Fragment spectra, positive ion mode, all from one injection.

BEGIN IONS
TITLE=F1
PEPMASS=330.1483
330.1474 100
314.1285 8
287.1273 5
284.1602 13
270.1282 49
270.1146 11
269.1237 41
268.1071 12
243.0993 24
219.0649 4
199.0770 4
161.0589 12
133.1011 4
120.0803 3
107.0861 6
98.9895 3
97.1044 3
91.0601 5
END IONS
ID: Precursor loses C2H4O2 to 270.1282. Low-mass fragments fit 133.1011 C10H13+, 120.0803 C8H10N+, 107.0861 C8H11+. No formula scored well. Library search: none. Retention time: 17.2 min.

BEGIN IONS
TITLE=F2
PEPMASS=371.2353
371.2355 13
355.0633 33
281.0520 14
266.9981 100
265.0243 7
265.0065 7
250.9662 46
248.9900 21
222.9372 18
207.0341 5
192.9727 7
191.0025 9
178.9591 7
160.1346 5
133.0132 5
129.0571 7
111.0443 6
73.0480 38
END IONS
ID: Reads as siloxane background ion. Retention time: 17.2 min.

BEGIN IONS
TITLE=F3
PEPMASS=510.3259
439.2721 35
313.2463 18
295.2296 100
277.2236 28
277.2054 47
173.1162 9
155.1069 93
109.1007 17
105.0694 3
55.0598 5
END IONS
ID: Ion formula probably C24H48NO10+. Retention time: 17.2 min.
Fragment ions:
  109.1007 C8H13+
  155.1069 C9H15O2+
  277.2054 C17H27NO2+•
  439.2721 C24H39O7+ (H9NO3 lost)

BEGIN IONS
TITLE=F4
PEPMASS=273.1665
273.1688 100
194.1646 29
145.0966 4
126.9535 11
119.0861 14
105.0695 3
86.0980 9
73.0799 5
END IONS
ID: Low-mass fragments fit 119.0861 C9H11+, 105.0695 C8H9+. No formula scored well. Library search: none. Retention time: 17.2 min.

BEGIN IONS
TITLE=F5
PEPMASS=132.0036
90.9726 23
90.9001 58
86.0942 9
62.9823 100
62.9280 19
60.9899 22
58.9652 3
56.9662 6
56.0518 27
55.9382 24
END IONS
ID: Reads as inorganic or metal-containing ion. Retention time: 17.2 min.

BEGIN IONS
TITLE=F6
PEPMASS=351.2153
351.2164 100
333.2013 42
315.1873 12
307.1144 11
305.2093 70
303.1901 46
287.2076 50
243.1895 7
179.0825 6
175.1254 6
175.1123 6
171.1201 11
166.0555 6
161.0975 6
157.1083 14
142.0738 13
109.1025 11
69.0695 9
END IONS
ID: C20H31O5+; most likely C20H30O5 as [M+H]+. No structure assigned. Retention time: 17.2 min.

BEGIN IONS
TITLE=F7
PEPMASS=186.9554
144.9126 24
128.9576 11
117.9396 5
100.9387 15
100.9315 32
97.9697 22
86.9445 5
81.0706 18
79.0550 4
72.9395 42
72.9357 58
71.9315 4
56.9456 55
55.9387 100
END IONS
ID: Reads as inorganic or metal-containing ion. Retention time: 17.3 min.

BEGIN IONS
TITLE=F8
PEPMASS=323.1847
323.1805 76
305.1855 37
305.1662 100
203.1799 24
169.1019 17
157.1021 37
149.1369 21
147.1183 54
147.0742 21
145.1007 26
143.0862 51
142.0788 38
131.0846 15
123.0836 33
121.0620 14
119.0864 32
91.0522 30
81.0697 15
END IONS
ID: Low-mass fragments fit 169.1019 C13H13+, 157.1021 C12H13+, 145.1007 C11H13+, 143.0862 C11H11+, 119.0864 C9H11+, 81.0697 C6H9+. No formula scored well. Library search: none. Retention time: 17.3 min.

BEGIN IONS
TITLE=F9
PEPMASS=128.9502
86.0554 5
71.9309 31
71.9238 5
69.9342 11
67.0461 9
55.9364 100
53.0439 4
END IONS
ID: Reads as inorganic or metal-containing ion. Retention time: 17.3 min.

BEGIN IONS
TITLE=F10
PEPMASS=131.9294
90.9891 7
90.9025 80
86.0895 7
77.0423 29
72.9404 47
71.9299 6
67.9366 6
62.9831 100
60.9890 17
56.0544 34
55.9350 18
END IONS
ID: Reads as inorganic or metal-containing ion. Retention time: 17.4 min.

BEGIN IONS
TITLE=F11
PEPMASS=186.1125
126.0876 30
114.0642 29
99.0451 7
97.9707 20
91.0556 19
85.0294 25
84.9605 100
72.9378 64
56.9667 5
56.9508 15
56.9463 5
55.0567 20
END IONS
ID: Ion formula probably C9H16NO3+. Much of the strong signal is not assigned to this ion. Retention time: 17.5 min.

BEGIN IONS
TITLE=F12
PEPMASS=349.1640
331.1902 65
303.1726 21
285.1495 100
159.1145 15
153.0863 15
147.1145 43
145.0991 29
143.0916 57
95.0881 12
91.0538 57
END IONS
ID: Ion formula probably C19H25O6+. This spectrum alone may not be enough to confirm it. Retention time: 17.5 min.

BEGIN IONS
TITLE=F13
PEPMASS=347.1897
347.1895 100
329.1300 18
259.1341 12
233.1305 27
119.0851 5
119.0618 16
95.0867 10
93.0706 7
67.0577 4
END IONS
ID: Low-mass fragments fit 119.0851 C9H11+, 95.0867 C7H11+, 93.0706 C7H9+. No formula scored well. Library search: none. Retention time: 17.5 min.

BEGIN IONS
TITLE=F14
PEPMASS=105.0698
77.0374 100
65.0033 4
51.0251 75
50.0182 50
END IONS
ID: Ion formula probably C8H9+. Possibly formed in the source. Much of the strong signal is not assigned to this ion. Retention time: 17.6 min.

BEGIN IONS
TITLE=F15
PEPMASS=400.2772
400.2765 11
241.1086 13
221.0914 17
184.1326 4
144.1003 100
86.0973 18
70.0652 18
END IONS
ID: Low-mass fragments fit 86.0973 C5H12N+, 70.0652 C4H8N+. No formula scored well. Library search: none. Retention time: 17.8 min.

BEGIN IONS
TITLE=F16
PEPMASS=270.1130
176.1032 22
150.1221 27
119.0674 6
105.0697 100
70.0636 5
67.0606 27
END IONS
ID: Low-mass fragments fit 105.0697 C8H9+. Formula candidates: C16H16NO3+ (score 0.15, explains 34%). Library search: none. Retention time: 17.8 min.

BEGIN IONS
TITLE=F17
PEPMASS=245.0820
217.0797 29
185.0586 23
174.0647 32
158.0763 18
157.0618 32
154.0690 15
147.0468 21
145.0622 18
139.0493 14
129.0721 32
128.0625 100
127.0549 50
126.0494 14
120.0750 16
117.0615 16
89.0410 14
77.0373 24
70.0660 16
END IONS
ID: Low-mass fragments fit 127.0549 C10H7+, 70.0660 C4H8N+. No formula scored well. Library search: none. Retention time: 17.8 min.

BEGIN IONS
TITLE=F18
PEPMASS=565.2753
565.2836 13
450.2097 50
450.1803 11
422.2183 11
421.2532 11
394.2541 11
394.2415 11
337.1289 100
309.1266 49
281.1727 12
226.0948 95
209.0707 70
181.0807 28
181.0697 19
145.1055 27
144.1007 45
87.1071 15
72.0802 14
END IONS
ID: Low-mass fragments fit 72.0802 C4H10N+. No formula scored well. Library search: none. Retention time: 17.8 min.

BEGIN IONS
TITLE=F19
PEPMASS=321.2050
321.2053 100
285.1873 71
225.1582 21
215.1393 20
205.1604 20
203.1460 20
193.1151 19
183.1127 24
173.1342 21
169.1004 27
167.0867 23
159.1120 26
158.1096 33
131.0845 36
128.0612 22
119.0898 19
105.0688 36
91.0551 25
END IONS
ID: C19H29O4+; most likely C19H28O4 as [M+H]+. No structure assigned. Retention time: 17.9 min.

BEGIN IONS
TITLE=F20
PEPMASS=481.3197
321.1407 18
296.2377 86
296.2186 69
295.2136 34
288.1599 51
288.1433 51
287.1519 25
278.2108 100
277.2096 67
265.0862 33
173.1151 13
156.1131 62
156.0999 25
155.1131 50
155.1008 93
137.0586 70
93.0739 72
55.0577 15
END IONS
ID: Ion formula probably C23H46NO9+. What was isolated is the M+1 isotope of that ion. Retention time: 17.9 min.

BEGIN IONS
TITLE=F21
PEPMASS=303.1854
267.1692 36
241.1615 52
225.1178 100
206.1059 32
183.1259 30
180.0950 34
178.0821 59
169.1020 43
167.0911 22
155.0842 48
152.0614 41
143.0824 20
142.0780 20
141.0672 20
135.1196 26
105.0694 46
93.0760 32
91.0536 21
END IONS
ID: Low-mass fragments fit 169.1020 C13H13+, 105.0694 C8H9+. No formula scored well. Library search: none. Retention time: 17.9 min.

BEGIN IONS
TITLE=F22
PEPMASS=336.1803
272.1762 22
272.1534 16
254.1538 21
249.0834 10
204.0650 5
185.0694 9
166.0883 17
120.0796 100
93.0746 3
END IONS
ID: Composition C18H26NO5+; not identified further. This scan alone may not settle the call. Retention time: 17.9 min.

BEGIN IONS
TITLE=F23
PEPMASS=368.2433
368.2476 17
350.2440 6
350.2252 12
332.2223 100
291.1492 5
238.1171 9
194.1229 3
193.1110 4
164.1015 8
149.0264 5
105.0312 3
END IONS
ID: Precursor loses 2 H2O to 332.2223. Formula candidates: C20H34NO5+ (score 0.27, explains 43%). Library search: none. Retention time: 18.0 min.

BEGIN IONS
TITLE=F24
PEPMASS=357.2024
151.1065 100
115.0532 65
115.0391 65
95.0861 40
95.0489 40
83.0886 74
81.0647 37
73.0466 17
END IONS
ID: Ion formula probably C20H30NaO4+. Another ion of the same compound would help confirm this. Retention time: 18.0 min.

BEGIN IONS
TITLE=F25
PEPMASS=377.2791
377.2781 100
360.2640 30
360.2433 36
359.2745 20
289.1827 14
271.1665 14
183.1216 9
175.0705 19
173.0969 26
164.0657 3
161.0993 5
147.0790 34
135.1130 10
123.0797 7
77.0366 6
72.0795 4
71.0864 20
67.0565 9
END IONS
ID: Ion formula probably C22H37N2O3+. Retention time: 18.0 min.

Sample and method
Source given for the study: vinegar
Acquired on: Agilent 5977B,  TripleTOF5600
Material: commercial vinegar
Title: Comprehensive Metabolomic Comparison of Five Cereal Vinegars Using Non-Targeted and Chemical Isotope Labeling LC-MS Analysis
